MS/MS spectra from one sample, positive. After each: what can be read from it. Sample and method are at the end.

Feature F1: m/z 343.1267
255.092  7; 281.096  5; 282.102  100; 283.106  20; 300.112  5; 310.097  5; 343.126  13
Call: C21H16N3O2+; most likely C21H15N3O2 as [M+H]+. No structure assigned. What was isolated is the M+1 isotope of that ion. Elutes at 8.5 min.

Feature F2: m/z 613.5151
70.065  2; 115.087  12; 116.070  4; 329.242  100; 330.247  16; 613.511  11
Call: Best ion formula, uncertain: C35H69N2O6+. This scan alone may not settle the call. Elutes at 17.2 min.
Fragment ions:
- 613.511 = C35H69N2O6+ precursor
- 329.242 = C17H33N2O4+
- 116.070 = C5H10NO2+
- 115.087 = C5H11N2O+

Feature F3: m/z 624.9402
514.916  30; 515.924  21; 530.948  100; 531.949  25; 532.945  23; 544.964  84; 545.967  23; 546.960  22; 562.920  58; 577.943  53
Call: Reads as inorganic or metal-containing ion. Elutes at 14.9 min.

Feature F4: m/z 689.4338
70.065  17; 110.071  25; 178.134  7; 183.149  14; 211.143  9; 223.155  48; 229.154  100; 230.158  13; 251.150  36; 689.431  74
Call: Tentatively CC(C)CC(NC(=O)C1CCCN1C(=O)C(CC(C)C)NC(=O)C1CCCN1C(=O)C(CC(C)C)NC(=O)C(N)Cc1cnc[nH]1)C(=O)O or a related isomer (C34H56N8O7, [M+H]+). Elutes at 6.0 min.
Fragment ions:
- 689.431 = C34H57N8O7+ precursor
- 229.154 = C11H21N2O3+
- 211.143 = C11H19N2O2+
- 183.149 = C10H19N2O+
- 178.134 = C10H16N3+
- 110.071 = C5H8N3+
- 70.065 = C4H8N+
Structure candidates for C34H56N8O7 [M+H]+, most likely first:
- CC(C)CC(NC(=O)C1CCCN1C(=O)C(CC(C)C)NC(=O)C1CCCN1C(=O)C(CC(C)C)NC(=O)C(N)Cc1cnc[nH]1)C(=O)O (31%)
- CC(C)CC(N)C(=O)NC(Cc1cnc[nH]1)C(=O)NC(CC(C)C)C(=O)N1CCCC1C(=O)NC(CC(C)C)C(=O)N1CCCC1C(=O)O (4%)
- not listed (65%)

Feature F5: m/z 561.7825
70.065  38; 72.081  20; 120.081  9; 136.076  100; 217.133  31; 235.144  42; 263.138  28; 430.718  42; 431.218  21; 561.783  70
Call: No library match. Formula: undetermined. Small ions: 120.081 C8H10N+, 72.081 C4H10N+, 70.065 C4H8N+. Possible markers: 70.065 (proline immonium). Elutes at 6.3 min.

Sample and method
Sample origin: Burkholderia
Instrument: impact
Preparation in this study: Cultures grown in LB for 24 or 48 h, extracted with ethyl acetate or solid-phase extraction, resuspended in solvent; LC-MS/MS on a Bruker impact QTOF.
Time: 48 h
Medium: LB
Extract: ethyl acetate
Treatment: untreated control
Strain: Burkholderia cenocepacia J2315
Dataset: Burkholderia trimethoprim LB
Accession: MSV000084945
